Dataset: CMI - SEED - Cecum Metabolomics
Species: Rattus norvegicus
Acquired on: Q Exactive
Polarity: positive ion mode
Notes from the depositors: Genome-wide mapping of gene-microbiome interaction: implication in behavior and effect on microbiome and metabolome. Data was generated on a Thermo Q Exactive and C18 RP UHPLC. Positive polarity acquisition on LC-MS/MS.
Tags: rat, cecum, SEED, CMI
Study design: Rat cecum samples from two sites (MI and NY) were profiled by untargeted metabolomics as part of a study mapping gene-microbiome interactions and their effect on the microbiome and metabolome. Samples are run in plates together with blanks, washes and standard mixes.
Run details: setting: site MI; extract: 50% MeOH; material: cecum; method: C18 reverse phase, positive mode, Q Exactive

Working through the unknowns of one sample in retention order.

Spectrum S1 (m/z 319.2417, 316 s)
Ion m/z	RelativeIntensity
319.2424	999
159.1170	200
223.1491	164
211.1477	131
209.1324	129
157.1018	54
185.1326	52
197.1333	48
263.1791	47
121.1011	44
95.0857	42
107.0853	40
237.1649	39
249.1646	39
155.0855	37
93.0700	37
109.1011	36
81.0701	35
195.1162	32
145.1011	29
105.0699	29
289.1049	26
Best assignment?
Best ion formula, uncertain: C24H31+.
Peak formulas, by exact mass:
- m/z 81.0701 C6H9+
- m/z 93.0700 C7H9+
- m/z 95.0857 C7H11+
- m/z 105.0699 C8H9+
- m/z 107.0853 C8H11+
- m/z 109.1011 C8H13+
- m/z 121.1011 C9H13+
- m/z 145.1011 C11H13+
- m/z 155.0855 C12H11+
- m/z 157.1018 C12H13+
- m/z 159.1170 C12H15+
- m/z 185.1326 C14H17+
- m/z 195.1162 C15H15+
- m/z 197.1333 C15H17+
- m/z 209.1324 C16H17+
- m/z 211.1477 C16H19+
- m/z 223.1491 C17H19+ loss of C7H12
- m/z 249.1646 C19H21+ loss of C5H10
- m/z 263.1791 C20H23+ loss of C4H8
- m/z 319.2424 precursor

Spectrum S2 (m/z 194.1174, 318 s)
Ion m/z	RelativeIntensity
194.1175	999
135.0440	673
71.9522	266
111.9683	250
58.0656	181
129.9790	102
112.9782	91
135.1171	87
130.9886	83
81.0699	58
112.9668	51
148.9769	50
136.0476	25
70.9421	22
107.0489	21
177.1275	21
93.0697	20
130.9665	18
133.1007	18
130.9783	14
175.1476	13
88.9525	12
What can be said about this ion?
Ion C11H16NO2+, likely [M]+ of C11H16NO2; structure open.
Peak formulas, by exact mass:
- m/z 58.0656 C3H8N+
- m/z 81.0699 C6H9+
- m/z 135.0440 C8H7O2+ loss of C3H9N
- m/z 135.1171 C10H15+ loss of CHNO2
- m/z 194.1175 precursor
Structure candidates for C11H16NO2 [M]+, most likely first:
- 0.48 (4-carboxyphenyl)methyl-trimethylazanium, C[N+](C)(C)Cc1ccc(C(=O)O)cc1
- 0.03 (3-carboxyphenyl)methyl-trimethylazanium, C[N+](C)(C)Cc1cccc(C(=O)O)c1
- 0.49 none of these

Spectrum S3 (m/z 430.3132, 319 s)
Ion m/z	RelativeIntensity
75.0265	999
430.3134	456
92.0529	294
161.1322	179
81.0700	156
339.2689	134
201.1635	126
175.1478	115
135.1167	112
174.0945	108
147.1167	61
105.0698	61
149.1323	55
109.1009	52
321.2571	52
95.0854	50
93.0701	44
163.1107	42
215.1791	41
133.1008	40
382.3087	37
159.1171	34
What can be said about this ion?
Ion C27H44NOS+, likely [M+H-2H2O]+ of C27H47NO3S; structure open.
Peak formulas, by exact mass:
- m/z 75.0265 C3H7S+
- m/z 81.0700 C6H9+
- m/z 92.0529 C3H10NS+
- m/z 93.0701 C7H9+
- m/z 95.0854 C7H11+
- m/z 105.0698 C8H9+
- m/z 109.1009 C8H13+
- m/z 133.1008 C10H13+
- m/z 135.1167 C10H15+
- m/z 147.1167 C11H15+
- m/z 149.1323 C11H17+
- m/z 161.1322 C12H17+
- m/z 174.0945 C8H16NOS+
- m/z 175.1478 C13H19+
- m/z 201.1635 C15H21+
- m/z 215.1791 C16H23+
- m/z 321.2571 C24H33+
- m/z 339.2689 C24H35O+ loss of C3H9NS
- m/z 430.3134 precursor
Structure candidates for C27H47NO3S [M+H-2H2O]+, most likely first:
- 0.24 CSCCNC(=O)CCC(C)C1CCC2C3C(O)CC4CC(O)CCC4(C)C3CCC12C
- 0.11 CSCCNC(=O)CCC(C)C1CCC2C3CC(O)C4CC(O)CCC4(C)C3CCC12C (in silico)
- 0.04 CSCCNC(=O)CCC(C)C1CCC2C3CCC4CC(O)CCC4(C)C3CC(O)C12C
- 0.61 none of these

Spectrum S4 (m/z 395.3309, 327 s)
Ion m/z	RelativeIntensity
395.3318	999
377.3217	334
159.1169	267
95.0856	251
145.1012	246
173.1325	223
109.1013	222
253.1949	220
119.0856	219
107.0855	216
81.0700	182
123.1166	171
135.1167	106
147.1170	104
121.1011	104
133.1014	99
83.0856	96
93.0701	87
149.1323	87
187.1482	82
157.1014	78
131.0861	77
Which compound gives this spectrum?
The ion is C28H43O+. Likely class: Steroids and steroid derivatives.
Peak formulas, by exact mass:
- m/z 81.0700 C6H9+
- m/z 83.0856 C6H11+
- m/z 93.0701 C7H9+
- m/z 95.0856 C7H11+
- m/z 107.0855 C8H11+
- m/z 109.1013 C8H13+
- m/z 119.0856 C9H11+
- m/z 121.1011 C9H13+
- m/z 123.1166 C9H15+
- m/z 131.0861 C10H11+
- m/z 133.1014 C10H13+
- m/z 135.1167 C10H15+
- m/z 145.1012 C11H13+
- m/z 147.1170 C11H15+
- m/z 149.1323 C11H17+
- m/z 157.1014 C12H13+
- m/z 159.1169 C12H15+
- m/z 173.1325 C13H17+
- m/z 187.1482 C14H19+
- m/z 253.1949 C19H25+
- m/z 395.3318 precursor

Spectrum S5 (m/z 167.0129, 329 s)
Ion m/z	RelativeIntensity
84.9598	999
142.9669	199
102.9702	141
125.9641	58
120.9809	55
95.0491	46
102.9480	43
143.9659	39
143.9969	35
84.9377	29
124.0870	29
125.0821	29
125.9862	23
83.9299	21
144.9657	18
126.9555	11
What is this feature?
Reads as inorganic or metal-containing ion.

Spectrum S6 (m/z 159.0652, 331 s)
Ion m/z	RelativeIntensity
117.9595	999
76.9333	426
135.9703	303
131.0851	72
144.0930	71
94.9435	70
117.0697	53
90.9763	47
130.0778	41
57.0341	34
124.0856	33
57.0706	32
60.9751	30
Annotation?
Reads as inorganic or metal-containing ion.

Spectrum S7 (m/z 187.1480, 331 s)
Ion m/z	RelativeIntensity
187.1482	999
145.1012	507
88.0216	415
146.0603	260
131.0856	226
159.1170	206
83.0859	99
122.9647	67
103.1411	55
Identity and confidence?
Best ion formula, uncertain: C14H19+.
Peak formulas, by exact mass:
- m/z 83.0859 C6H11+
- m/z 131.0856 C10H11+ loss of C4H8
- m/z 145.1012 C11H13+ loss of C3H6
- m/z 159.1170 C12H15+ loss of C2H4
- m/z 187.1482 precursor

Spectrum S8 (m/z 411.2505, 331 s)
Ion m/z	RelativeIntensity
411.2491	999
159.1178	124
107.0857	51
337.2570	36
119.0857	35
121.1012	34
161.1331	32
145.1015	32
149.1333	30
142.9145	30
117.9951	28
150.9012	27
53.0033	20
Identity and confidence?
Best ion formula, uncertain: C24H36NaO4+.
Peak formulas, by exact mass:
- m/z 107.0857 C8H11+
- m/z 119.0857 C9H11+
- m/z 121.1012 C9H13+
- m/z 145.1015 C11H13+
- m/z 149.1333 C11H17+
- m/z 159.1178 C12H15+
- m/z 161.1331 C12H17+
- m/z 411.2491 precursor

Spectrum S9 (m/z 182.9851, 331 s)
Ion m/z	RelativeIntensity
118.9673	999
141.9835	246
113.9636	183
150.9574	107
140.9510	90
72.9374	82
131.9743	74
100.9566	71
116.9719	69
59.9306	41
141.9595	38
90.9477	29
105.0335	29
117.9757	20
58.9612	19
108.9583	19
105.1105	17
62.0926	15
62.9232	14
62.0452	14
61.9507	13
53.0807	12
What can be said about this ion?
Reads as inorganic or metal-containing ion.

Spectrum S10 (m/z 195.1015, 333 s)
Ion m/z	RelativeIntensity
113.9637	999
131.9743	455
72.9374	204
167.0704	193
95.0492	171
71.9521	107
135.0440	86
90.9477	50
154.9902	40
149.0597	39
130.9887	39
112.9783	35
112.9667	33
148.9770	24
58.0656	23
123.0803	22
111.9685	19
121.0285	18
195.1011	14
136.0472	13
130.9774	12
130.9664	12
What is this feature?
Ion C11H15O3+, likely [M+H]+ of C11H14O3; structure open. Some main peaks are unassigned, so the spectrum may be mixed.

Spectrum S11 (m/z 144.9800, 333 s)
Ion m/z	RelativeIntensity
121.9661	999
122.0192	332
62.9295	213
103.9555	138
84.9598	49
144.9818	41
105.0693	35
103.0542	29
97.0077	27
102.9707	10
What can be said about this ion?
Reads as inorganic or metal-containing ion.

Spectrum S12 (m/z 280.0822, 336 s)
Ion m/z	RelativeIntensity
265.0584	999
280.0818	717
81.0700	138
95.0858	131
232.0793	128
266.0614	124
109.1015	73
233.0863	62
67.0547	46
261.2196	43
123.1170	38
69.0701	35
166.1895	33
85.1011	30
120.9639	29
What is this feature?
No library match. Candidate ion formulas, none certain: C14H18NOS2+ (score 0.80, explains 79%); C13H14NO6+ (score 0.19, explains 60%). If right, neutral C14H17NOS2, [M+H]+. Assuming C14H18NOS2+: fragments: 232.0793 C13H14NOS+, 109.1015 C8H13+, 95.0858 C7H11+, 81.0700 C6H9+, 67.0547 C5H7+. Neutral losses: CH4S to 232.0793.

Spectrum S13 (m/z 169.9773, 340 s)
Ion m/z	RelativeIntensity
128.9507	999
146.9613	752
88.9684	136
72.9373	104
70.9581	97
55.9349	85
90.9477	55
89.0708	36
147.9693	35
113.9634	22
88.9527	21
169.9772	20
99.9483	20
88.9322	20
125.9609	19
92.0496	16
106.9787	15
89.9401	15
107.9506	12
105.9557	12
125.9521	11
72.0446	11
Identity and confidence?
Reads as inorganic or metal-containing ion.

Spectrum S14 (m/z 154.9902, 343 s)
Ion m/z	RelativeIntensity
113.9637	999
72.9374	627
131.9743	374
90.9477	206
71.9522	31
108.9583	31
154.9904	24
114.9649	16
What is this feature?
Reads as inorganic or metal-containing ion.

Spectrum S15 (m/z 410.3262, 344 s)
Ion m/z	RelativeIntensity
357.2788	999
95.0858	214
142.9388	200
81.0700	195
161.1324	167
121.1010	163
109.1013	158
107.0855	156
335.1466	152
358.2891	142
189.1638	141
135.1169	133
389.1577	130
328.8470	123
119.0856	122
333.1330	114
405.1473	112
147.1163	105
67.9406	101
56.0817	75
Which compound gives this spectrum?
[M+NH4]+ of C24H40O4; probably Hyodeoxycholic acid, CC(CCC(=O)O)C1CCC2C3CC(O)C4CC(O)CCC4(C)C3CCC12C or a near isomer. Likely class: Steroids and steroid derivatives.
Peak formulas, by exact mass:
- m/z 81.0700 C6H9+
- m/z 95.0858 C7H11+
- m/z 107.0855 C8H11+
- m/z 109.1013 C8H13+
- m/z 119.0856 C9H11+
- m/z 121.1010 C9H13+
- m/z 135.1169 C10H15+
- m/z 147.1163 C11H15+
- m/z 161.1324 C12H17+
- m/z 189.1638 C14H21+
- m/z 357.2788 C24H37O2+ loss of 2 H2O + NH3
Structure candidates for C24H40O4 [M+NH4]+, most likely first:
- 0.14 Hyodeoxycholic acid, CC(CCC(=O)O)C1CCC2C3CC(O)C4CC(O)CCC4(C)C3CCC12C
- 0.11 11beta,12beta-Dihydroxy-5beta-cholan-24-oic Acid, CC(CCC(=O)O)C1CCC2C3CCC4CCCCC4(C)C3C(O)C(O)C12C
- 0.06 CC(CCC(=O)O)C1CCC2C3CCC4CC(O)CCC4(C)C3C(O)CC12C
- 0.04 1beta,3alpha-Dihydroxy-5beta-cholan-24-oic Acid, CC(CCC(=O)O)C1CCC2C3CCC4CC(O)CC(O)C4(C)C3CCC12C
- 0.03 CC1C(O)C2C3CCC(CCCC(=O)O)C3(C)CCC2C2(C)CCC(O)CC12
- 0.62 none of these

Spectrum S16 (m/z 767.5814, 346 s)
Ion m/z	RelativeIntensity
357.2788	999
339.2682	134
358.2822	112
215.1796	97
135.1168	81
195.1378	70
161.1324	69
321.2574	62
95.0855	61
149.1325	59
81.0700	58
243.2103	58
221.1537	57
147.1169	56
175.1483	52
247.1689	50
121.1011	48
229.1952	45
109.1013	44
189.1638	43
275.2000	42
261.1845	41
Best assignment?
Tentatively CC(CCC(=O)OC1CCC2(C)C(CCC3C2CC(O)C2(C)C(C(C)CCC(=O)O)CCC32)C1)C1CCC2C3CCC4CC(O)CCC4(C)C3CC(O)C12C or a related isomer (C48H78O7, [M+H]+). Likely class: Steroids and steroid derivatives.
Peak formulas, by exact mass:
- m/z 81.0700 C6H9+
- m/z 95.0855 C7H11+
- m/z 109.1013 C8H13+
- m/z 121.1011 C9H13+
- m/z 135.1168 C10H15+
- m/z 147.1169 C11H15+
- m/z 149.1325 C11H17+
- m/z 161.1324 C12H17+
- m/z 175.1483 C13H19+
- m/z 189.1638 C14H21+
- m/z 195.1378 C12H19O2+
- m/z 215.1796 C16H23+
- m/z 221.1537 C14H21O2+
- m/z 229.1952 C17H25+
- m/z 243.2103 C18H27+
- m/z 247.1689 C16H23O2+
- m/z 261.1845 C17H25O2+
- m/z 275.2000 C18H27O2+
- m/z 321.2574 C24H33+
- m/z 339.2682 C24H35O+
- m/z 357.2788 C24H37O2+

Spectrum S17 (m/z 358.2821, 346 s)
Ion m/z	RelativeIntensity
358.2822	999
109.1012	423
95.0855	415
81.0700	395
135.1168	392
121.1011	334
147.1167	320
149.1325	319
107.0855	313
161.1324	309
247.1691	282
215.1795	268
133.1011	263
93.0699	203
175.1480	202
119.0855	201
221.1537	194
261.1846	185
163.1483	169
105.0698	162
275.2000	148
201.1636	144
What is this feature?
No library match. No formula scored well. Small ions: 163.1483 C12H19+, 161.1324 C12H17+, 149.1325 C11H17+, 147.1167 C11H15+, 135.1168 C10H15+, 133.1011 C10H13+, 121.1011 C9H13+, 119.0855 C9H11+, 109.1012 C8H13+, 107.0855 C8H11+, 105.0698 C8H9+, 95.0855 C7H11+, 93.0699 C7H9+, 81.0700 C6H9+.

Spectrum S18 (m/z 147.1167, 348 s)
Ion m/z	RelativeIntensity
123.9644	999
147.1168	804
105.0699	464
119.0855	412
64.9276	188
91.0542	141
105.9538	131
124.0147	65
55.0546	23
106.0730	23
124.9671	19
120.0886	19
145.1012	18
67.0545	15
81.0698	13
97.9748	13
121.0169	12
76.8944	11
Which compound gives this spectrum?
Best ion formula, uncertain: C11H15+. Possibly formed in the source.

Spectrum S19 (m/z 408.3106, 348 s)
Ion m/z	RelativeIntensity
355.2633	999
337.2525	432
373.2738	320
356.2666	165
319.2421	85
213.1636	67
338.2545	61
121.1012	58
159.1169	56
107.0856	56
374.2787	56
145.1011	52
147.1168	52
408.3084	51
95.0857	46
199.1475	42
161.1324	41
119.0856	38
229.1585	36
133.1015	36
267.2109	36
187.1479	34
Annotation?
Tentatively 7alpha-hydroxy-3-oxo-5beta-cholan-24-oate, CC(CCC(=O)O)C1CCC2C3C(O)CC4CC(=O)CCC4(C)C3CCC12C or a related isomer (C24H38O4, [M+NH4]+). Likely class: Steroids and steroid derivatives.
Peak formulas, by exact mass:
- m/z 95.0857 C7H11+
- m/z 107.0856 C8H11+
- m/z 121.1012 C9H13+
- m/z 145.1011 C11H13+
- m/z 147.1168 C11H15+
- m/z 159.1169 C12H15+
- m/z 161.1324 C12H17+
- m/z 199.1475 C15H19+
- m/z 213.1636 C16H21+
- m/z 319.2421 C24H31+ loss of H11NO4
- m/z 337.2525 C24H33O+ loss of H9NO3
- m/z 355.2633 C24H35O2+ loss of 2 H2O + NH3
- m/z 373.2738 C24H37O3+ loss of H2O + NH3
- m/z 408.3084 precursor
Structure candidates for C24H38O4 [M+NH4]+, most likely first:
- 0.30 Apocholic acid, CC(CCC(=O)O)C1CCC2=C3CCC4CC(O)CCC4(C)C3CC(O)C21C
- 0.12 7alpha-hydroxy-3-oxo-5beta-cholan-24-oate, CC(CCC(=O)O)C1CCC2C3C(O)CC4CC(=O)CCC4(C)C3CCC12C
- 0.58 none of these

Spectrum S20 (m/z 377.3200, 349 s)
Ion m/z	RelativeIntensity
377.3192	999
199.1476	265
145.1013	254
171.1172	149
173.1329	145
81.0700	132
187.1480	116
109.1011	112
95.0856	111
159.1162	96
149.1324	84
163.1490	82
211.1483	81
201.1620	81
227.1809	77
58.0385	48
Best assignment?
Best ion formula, uncertain: C28H41+.
Peak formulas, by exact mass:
- m/z 81.0700 C6H9+
- m/z 95.0856 C7H11+
- m/z 109.1011 C8H13+
- m/z 145.1013 C11H13+
- m/z 149.1324 C11H17+
- m/z 159.1162 C12H15+
- m/z 163.1490 C12H19+
- m/z 171.1172 C13H15+
- m/z 173.1329 C13H17+
- m/z 187.1480 C14H19+
- m/z 199.1476 C15H19+
- m/z 211.1483 C16H19+
- m/z 377.3192 precursor

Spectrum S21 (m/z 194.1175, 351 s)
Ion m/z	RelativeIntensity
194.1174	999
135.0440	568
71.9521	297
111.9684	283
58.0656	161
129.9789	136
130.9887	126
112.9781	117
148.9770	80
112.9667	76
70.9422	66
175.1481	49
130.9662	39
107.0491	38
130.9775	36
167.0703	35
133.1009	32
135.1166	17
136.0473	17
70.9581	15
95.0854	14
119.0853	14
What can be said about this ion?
Ion C11H16NO2+, likely [M]+ of C11H16NO2; structure open.

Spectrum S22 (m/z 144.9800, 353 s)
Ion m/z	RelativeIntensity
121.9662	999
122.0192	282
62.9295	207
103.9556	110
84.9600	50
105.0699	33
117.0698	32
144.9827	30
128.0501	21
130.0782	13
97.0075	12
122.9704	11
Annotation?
Reads as inorganic or metal-containing ion.
